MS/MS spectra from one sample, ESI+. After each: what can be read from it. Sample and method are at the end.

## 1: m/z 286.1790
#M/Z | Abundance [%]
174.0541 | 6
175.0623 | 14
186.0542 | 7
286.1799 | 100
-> C18H24NO2+; most likely C18H23NO2 as [M+H]+. No structure assigned. RT = 13.8 min.
Ranked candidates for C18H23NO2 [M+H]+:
0.09 O=c1[nH]c2cc(O)ccc2cc1CCCC1CCCCC1 (in silico)
0.03 1-hydroxy-2-(non-1-en-1-yl)quinolin-4-one, CCCCCCCC=Cc1cc(=O)c2ccccc2n1O
0.88 other
Annotated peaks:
174.0541 C10H8NO2+
175.0623 C10H9NO2+•
186.0542 C11H8NO2+
286.1799 C18H24NO2+ precursor

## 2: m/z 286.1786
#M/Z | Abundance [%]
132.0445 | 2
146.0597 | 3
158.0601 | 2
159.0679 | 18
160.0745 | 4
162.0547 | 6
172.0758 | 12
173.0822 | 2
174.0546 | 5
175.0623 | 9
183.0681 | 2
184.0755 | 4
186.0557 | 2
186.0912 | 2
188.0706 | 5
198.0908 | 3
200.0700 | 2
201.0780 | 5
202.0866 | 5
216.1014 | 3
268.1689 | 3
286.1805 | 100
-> [M+H]+ of C18H23NO2; best candidate, uncertain: 1-hydroxy-2-(non-1-en-1-yl)quinolin-4-one, CCCCCCCC=Cc1cc(=O)c2ccccc2n1O. RT = 14.3 min.
Ranked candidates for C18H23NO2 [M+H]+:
0.55 1-hydroxy-2-(non-1-en-1-yl)quinolin-4-one, CCCCCCCC=Cc1cc(=O)c2ccccc2n1O
0.17 CCCCCC=CCc1c(C)c(O)c2ccccc2[n+]1[O-]
0.28 other
Annotated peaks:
132.0445 C8H6NO+
146.0597 C9H8NO+
158.0601 C10H8NO+
159.0679 C10H9NO+•
160.0745 C10H10NO+
162.0547 C9H8NO2+
172.0758 C11H10NO+
173.0822 C11H11NO+•
174.0546 C10H8NO2+
175.0623 C10H9NO2+•
184.0755 C12H10NO+
186.0557 C11H8NO2+
186.0912 C12H12NO+
188.0706 C11H10NO2+ (C7H14 lost)
198.0908 C13H12NO+ (C5H12O lost)
200.0700 C12H10NO2+ (C6H14 lost)
201.0780 C12H11NO2+•
202.0866 C12H12NO2+ (C6H12 lost)
216.1014 C13H14NO2+ (C5H10 lost)
268.1689 C18H22NO+ (H2O lost)
286.1805 C18H24NO2+ precursor

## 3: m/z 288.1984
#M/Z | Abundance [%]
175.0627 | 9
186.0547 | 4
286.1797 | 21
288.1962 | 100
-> Probably not a sample metabolite as such: calcium adduct ion, CaC17H30N+. RT = 14.1 min

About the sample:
Organism: Pseudomonas aeruginosa
Instrument: maXis
Strain: PA14
Dataset: Pseudomonas aeruginosa pooled metabolite extracts
Tags: Pseudomonas aeruginosa
